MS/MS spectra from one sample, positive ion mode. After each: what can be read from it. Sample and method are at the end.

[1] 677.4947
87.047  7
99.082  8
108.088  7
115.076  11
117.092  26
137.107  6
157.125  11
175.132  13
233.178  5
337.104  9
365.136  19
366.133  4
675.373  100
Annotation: Best ion formula, uncertain: C40H69O8+. This ion alone may not settle the call. Observed at 8.9 min.

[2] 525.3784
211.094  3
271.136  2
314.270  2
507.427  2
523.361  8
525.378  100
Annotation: Best ion formula, uncertain: C28H54NaO7+. A better scan would help confirm this. Observed at 8.4 min.

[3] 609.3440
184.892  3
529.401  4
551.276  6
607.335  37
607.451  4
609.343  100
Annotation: Likely siloxane background ion. A better scan would help confirm this. Observed at 8.7 min.

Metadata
Source: Homo sapiens
Acquired on: maXis
Sample metadata: treatment: before probiotic supplement; clinical group: pregnant; method: C18 RP-UHPLC, positive, Bruker maXis Impact; material: rectal swab
Project: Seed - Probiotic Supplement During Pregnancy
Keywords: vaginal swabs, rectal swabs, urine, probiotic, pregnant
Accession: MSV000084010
